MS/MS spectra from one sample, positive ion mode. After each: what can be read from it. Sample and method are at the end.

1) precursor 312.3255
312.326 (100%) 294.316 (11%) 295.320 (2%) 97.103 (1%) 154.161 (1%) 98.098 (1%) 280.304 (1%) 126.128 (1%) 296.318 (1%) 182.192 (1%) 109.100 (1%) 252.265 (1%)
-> Likely formula C20H41NO ([M+H]+, ion C20H42NO+). tR 538 s.
Peaks: 98.098 C6H12N+; 126.128 C8H16N+; 182.192 C12H24N+; 294.316 C20H40N+ loss of H2O; 312.326 precursor

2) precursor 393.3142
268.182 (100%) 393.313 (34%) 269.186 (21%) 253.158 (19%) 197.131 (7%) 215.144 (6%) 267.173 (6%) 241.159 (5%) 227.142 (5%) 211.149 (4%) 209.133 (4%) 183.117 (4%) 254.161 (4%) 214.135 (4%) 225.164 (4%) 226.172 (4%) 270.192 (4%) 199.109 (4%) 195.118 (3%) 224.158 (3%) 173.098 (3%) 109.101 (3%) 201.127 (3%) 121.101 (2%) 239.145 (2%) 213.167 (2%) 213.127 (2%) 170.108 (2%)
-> Tentative composition C28H41O+. This scan alone may not settle the call. tR 538 s.
Chance of each structure for C28H40O [M+H]+: Ergosta-4,6,8(14),22-tetraen-3-one, CC(C)C(C)C=CC(C)C1CCC2=C3C=CC4=CC(=O)CCC4(C)C3CCC21C 0.17; CC(C)C(C)C=CC(C)C1CCC2C3C=CC4=CC(=O)CCC4(C)C3=CCC12C 0.09; 24-methylenecholesta-4,6,8(14)-trien-3-one, C=C(CCC(C)C1CCC2=C3C=CC4=CC(=O)CCC4(C)C3CCC21C)C(C)C 0.04; not listed 0.70
Peaks: 183.117 C14H15+; 209.133 C16H17+; 211.149 C16H19+; 215.144 C15H19O+; 241.159 C17H21O+; 253.158 C18H21O+; 268.182 C19H24O+•; 393.313 precursor

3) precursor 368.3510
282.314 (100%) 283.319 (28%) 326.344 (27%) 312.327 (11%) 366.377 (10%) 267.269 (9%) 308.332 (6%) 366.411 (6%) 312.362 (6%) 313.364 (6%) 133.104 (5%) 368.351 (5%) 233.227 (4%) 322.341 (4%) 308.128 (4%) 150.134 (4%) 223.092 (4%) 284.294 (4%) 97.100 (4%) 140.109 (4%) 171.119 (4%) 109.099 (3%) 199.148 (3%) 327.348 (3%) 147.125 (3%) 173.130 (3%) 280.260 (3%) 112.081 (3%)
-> The ion is C23H46NO2+. This scan alone may not settle the call. tR 540 s.

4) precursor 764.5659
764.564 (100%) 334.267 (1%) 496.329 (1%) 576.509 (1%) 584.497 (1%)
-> Tentatively the lipid HexCer 36:2;O3 (C42H79NO9, [M+Na]+). tR 541 s.
Peaks: 334.267 C25H34+•; 764.564 precursor

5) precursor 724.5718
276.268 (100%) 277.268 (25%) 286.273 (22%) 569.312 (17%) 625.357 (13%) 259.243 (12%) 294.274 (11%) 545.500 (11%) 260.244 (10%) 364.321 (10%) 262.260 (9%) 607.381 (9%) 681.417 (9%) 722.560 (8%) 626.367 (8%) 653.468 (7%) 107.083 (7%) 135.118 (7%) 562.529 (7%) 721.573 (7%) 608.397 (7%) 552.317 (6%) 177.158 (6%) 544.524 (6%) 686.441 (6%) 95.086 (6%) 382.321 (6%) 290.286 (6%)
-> Tentative composition C42H78NO8+. Class: Sphingolipids. tR 541 s.
Peaks: 95.086 C7H11+; 135.118 C10H15+; 259.243 C19H31+; 276.268 C19H34N+; 290.286 C20H36N+; 364.321 C23H42NO2+

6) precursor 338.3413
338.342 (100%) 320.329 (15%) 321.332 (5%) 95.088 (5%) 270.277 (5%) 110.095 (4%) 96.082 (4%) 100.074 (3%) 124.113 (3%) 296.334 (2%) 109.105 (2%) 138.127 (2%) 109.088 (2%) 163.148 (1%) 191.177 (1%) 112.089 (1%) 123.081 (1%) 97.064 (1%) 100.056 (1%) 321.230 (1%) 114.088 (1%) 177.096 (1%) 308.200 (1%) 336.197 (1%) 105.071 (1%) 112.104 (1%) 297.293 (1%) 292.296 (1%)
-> The ion is C22H44NO+. This scan alone may not settle the call. tR 543 s.

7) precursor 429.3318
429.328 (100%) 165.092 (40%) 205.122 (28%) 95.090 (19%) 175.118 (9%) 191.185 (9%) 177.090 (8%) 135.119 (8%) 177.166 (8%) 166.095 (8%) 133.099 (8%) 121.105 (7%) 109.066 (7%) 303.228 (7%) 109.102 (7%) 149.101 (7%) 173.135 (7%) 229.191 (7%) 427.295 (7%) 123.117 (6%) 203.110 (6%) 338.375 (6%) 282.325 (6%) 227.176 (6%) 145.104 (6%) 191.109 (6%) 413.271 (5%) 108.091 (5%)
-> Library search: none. No confident formula. By mass alone: 123.117 C9H15+, 109.102 C8H13+. tR 545 s.

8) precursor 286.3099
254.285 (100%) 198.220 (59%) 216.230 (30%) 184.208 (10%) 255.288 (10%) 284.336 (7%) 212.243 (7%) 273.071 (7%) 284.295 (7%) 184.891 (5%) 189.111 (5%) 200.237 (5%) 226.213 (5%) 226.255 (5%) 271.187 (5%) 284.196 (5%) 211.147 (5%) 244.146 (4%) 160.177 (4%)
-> Likely formula C18H39NO ([M+H]+, ion C18H40NO+). This scan alone may not settle the call. tR 548 s.
Peaks: 184.208 C12H26N+; 226.255 C15H32N+ loss of C3H8O; 254.285 C17H36N+ loss of CH4O

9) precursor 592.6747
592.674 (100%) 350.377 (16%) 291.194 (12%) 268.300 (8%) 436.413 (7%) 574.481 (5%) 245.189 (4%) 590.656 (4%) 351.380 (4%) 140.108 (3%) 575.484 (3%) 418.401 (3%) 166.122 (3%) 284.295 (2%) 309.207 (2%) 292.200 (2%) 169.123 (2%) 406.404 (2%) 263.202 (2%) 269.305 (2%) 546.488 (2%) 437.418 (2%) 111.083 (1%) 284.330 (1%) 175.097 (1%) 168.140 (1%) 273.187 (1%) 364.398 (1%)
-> The ion is C41H86N+. This scan alone may not settle the call. tR 549 s.

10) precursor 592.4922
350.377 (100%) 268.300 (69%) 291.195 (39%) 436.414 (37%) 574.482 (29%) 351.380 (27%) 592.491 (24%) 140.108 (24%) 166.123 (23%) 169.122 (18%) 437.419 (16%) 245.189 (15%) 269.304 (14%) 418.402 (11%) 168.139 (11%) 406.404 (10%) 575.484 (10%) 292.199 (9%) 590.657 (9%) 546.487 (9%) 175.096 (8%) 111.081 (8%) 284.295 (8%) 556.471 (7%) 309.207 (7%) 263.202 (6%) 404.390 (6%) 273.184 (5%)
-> Likely formula C36H65NO5 ([M+H]+, ion C36H66NO5+). tR 550 s.
Peaks: 111.081 C7H11O+; 140.108 C8H14NO+; 166.123 C10H16NO+; 168.139 C10H18NO+; 169.122 C10H17O2+; 175.096 C8H15O4+; 245.189 C17H25O+; 263.202 C17H27O2+; 268.300 C18H38N+; 273.184 C18H25O2+; 284.295 C18H38NO+; 291.195 C18H27O3+; 309.207 C18H29O4+; 404.390 C27H50NO+; 406.404 C27H52NO+; 436.414 C28H54NO2+; 546.487 C35H64NO3+ loss of CH2O2; 556.471 C36H62NO3+ loss of 2 H2O; 574.482 C36H64NO4+ loss of H2O; 592.491 precursor

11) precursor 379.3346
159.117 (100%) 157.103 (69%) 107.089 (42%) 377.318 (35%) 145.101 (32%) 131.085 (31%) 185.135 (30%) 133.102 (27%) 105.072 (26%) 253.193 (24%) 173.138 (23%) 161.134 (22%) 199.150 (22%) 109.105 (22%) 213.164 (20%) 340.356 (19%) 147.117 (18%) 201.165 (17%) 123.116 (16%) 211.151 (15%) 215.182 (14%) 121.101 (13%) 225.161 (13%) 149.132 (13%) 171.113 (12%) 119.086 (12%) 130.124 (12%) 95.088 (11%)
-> The ion is C28H43+. This scan alone may not settle the call. tR 551 s.

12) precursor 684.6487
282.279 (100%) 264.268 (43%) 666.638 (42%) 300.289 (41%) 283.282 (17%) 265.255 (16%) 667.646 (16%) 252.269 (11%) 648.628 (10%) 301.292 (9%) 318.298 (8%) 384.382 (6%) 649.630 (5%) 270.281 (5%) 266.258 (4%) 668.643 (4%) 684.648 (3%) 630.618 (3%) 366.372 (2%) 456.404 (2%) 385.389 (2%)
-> Tentatively the lipid Cer 42:0;O4 (C42H85NO5, [M+H]+). tR 551 s.
Peaks: 252.269 C17H34N+; 264.268 C18H34N+; 270.281 C17H36NO+; 282.279 C18H36NO+; 300.289 C18H38NO2+; 648.628 C42H82NO3+ loss of 2 H2O; 666.638 C42H84NO4+ loss of H2O; 684.648 precursor

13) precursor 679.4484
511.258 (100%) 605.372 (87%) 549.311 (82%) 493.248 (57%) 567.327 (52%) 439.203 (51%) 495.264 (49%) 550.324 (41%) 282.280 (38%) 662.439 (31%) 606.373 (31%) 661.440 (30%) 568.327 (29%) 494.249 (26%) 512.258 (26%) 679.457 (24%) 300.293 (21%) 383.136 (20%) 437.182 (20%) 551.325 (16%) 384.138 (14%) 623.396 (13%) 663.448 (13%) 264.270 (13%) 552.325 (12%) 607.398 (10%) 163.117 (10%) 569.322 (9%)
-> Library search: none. No confident formula. Mass differences fit H2O to 661.440. tR 552 s.

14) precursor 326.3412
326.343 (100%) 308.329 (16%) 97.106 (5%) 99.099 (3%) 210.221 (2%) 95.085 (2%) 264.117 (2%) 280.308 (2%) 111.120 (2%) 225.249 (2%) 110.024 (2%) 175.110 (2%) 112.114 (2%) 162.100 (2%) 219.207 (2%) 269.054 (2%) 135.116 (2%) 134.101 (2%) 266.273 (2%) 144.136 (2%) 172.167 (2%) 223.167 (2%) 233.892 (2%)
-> The ion is C21H44NO+. tR 553 s.

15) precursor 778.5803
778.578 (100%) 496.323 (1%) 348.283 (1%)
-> Probably HexCer 37:2;O3, C43H81NO9, as [M+Na]+. tR 556 s.
Peaks: 348.283 C26H36+•; 496.323 C25H47NNaO7+; 778.578 precursor

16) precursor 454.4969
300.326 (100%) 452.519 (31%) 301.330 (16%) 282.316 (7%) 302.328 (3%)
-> Tentative composition C30H64NO+. tR 556 s.
Peaks: 282.316 C19H40N+; 300.326 C19H42NO+

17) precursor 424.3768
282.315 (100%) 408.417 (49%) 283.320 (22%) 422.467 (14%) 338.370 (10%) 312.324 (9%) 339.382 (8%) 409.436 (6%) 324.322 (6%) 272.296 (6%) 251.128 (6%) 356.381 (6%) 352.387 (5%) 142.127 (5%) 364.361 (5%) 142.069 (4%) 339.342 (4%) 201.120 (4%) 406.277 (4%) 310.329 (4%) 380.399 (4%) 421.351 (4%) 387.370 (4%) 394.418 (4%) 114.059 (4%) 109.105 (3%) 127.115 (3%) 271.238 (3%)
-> Tentative composition C26H50NO3+. This scan alone may not settle the call. tR 557 s.
Chance of each structure for C26H49NO3 [M+H]+: Semiplenamide D, CCCCCCCCCCCCCCCCCC=C(C)C(=O)NC(C)COC(C)=O 0.04; 2-(docos-13-enoylamino)ethyl acetate, CCCCCCCCC=CCCCCCCCCCCCC(=O)NCCOC(C)=O 0.04; [6-[[(Z)-octadec-9-enyl]amino]-6-oxohexyl] acetate, CCCCCCCCC=CCCCCCCCCNC(=O)CCCCCOC(C)=O 0.03; not listed 0.89
Peaks: 272.296 C17H38NO+; 282.315 C19H40N+; 364.361 C24H46NO+ loss of C2H4O2

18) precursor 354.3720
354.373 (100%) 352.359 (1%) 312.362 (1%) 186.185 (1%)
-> Likely formula C23H47NO ([M+H]+, ion C23H48NO+). tR 558 s.
Chance of each structure for C23H47NO [M+H]+: N-icosyl-N-methylacetamide, CCCCCCCCCCCCCCCCCCCCN(C)C(C)=O 0.07; CCCCCCCCCCCCCCCCCCCCCNC(C)=O (in silico) 0.06; not listed 0.87
Peaks: 186.185 C11H24NO+; 312.362 C21H46N+ loss of C2H2O; 354.373 precursor

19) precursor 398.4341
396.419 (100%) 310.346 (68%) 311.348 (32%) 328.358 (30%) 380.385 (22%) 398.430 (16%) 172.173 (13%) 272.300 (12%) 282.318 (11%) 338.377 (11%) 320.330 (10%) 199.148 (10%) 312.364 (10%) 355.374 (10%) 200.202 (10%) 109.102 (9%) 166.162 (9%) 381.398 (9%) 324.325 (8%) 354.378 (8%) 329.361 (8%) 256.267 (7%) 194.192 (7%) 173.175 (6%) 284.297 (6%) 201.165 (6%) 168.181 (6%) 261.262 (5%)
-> Tentative composition C26H56NO+. tR 560 s.

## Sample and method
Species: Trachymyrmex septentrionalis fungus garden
MS platform: maXis
Material: fungus garden
Method: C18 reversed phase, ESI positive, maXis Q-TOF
Extract: dichloromethane:methanol 2:1
Data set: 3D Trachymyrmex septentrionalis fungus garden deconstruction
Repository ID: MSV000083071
